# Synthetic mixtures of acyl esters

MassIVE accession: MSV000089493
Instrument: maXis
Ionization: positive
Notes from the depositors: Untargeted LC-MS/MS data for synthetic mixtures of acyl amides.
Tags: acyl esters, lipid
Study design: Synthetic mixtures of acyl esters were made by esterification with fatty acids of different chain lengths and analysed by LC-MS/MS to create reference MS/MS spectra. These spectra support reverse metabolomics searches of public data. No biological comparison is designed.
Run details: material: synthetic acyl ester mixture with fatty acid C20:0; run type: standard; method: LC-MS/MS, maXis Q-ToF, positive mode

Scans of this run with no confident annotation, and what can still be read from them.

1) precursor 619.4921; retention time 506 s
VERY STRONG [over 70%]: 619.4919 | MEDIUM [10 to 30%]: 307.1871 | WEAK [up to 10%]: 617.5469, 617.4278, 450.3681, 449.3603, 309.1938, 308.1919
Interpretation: C36H68NaO6+; most likely C36H68O6 as [M+Na]+. No structure assigned. A better scan would help confirm this.
Assigned peaks: m/z 307.1871 C16H28NaO4+; m/z 619.4919 precursor

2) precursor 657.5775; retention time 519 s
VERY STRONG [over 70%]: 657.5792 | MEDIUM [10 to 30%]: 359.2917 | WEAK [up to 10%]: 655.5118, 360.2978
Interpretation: C41H78NaO4+; most likely C41H78O4 as [M+Na]+. No structure assigned. This ion alone may not settle the call.
Assigned peaks: m/z 359.2917 C22H40NaO2+; m/z 657.5792 precursor

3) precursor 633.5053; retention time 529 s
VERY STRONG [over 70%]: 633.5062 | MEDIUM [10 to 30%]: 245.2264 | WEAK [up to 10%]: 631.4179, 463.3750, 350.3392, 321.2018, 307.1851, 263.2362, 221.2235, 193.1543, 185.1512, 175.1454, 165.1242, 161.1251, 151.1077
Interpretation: Ion formula probably C37H70NaO6+. A better scan would help confirm this.
Assigned peaks: m/z 165.1242 C9H18NaO+; m/z 245.2264 C18H29+; m/z 263.2362 C18H31O+; m/z 321.2018 C17H30NaO4+; m/z 463.3750 C27H52NaO4+; m/z 633.5062 precursor

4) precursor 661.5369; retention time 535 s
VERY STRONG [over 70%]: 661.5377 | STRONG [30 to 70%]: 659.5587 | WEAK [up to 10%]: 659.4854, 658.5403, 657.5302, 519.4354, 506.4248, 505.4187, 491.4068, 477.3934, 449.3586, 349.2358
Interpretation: Ion formula C39H74NaO6+; adduct and structure open. A better scan would help confirm this.

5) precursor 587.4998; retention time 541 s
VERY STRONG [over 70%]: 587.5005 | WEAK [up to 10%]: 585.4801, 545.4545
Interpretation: Ion formula probably C36H68NaO4+. A better scan would help confirm this.
Assigned peaks: m/z 545.4545 C33H62NaO4+ (C3H6 lost); m/z 587.5005 precursor

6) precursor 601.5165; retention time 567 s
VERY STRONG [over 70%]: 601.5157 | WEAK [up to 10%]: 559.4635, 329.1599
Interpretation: Ion formula C37H70NaO4+; adduct and structure open. This ion alone may not settle the call.

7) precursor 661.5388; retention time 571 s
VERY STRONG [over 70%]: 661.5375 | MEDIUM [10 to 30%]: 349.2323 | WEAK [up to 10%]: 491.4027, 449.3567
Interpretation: Ion formula probably C39H74NaO6+. A better scan would help confirm this.

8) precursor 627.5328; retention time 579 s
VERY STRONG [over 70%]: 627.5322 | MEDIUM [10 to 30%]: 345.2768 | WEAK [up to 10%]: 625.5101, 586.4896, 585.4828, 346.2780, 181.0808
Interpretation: C39H72NaO4+; most likely C39H72O4 as [M+Na]+. No structure assigned.
Possible structures for C39H72O4 [M+Na]+ (probability): 0.13 2-[(Z)-octadec-9-enoyl]oxypropyl (Z)-octadec-9-enoate, CCCCCCCCC=CCCCCCCCC(=O)OCC(C)OC(=O)CCCCCCCC=CCCCCCCCC; 0.03 10-[(Z)-octadec-9-enoyl]oxyhenicos-11-enoic acid, CCCCCCCCC=CCCCCCCCC(=O)OC(C=CCCCCCCCCC)CCCCCCCCC(=O)O; 0.84 other
Assigned peaks: m/z 585.4828 C36H66NaO4+ (C3H6 lost); m/z 627.5322 precursor

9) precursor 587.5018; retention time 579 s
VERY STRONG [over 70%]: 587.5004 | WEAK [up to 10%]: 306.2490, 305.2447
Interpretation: Ion formula probably C36H68NaO4+.
Assigned peaks: m/z 305.2447 C18H34NaO2+; m/z 587.5004 precursor

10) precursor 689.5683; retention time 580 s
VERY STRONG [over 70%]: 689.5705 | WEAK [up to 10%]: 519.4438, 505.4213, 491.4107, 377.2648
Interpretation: Ion formula probably C41H78NaO6+.
Assigned peaks: m/z 377.2648 C21H38NaO4+; m/z 491.4107 C31H55O4+; m/z 505.4213 C30H58NaO4+; m/z 689.5705 precursor

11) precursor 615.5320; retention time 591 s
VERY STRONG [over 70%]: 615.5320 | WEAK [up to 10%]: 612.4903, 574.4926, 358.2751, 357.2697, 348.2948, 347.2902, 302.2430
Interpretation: Ion formula probably C38H72NaO4+. This ion alone may not settle the call.

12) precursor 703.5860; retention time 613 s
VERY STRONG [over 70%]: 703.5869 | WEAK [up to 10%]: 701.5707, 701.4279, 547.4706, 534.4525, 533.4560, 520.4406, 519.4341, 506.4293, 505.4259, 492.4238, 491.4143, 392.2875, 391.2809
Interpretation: Ion formula probably C42H80NaO6+. A better scan would help confirm this.
Assigned peaks: m/z 391.2809 C22H40NaO4+; m/z 505.4259 C32H57O4+; m/z 533.4560 C34H61O4+; m/z 703.5869 precursor

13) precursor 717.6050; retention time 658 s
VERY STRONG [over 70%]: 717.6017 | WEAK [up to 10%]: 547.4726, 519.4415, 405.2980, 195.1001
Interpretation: Ion formula probably C45H81O6+.
Assigned peaks: m/z 405.2980 C25H41O4+; m/z 519.4415 C33H59O4+; m/z 547.4726 C35H63O4+; m/z 717.6017 precursor

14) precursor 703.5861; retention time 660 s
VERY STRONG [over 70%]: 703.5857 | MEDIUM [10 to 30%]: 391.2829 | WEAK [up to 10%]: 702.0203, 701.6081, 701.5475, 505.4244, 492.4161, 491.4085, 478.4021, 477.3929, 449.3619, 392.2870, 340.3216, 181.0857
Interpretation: Ion formula probably C42H80NaO6+.
Assigned peaks: m/z 181.0857 C10H13O3+; m/z 391.2829 C22H40NaO4+; m/z 449.3619 C28H49O4+; m/z 477.3929 C30H53O4+; m/z 505.4244 C32H57O4+; m/z 703.5857 precursor

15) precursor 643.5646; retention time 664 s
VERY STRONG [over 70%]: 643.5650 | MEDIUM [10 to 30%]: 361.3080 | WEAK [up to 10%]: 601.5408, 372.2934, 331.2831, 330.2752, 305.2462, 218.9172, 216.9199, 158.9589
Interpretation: Ion formula probably C40H76NaO4+.
Assigned peaks: m/z 305.2462 C20H33O2+; m/z 331.2831 C19H39O4+; m/z 643.5650 precursor
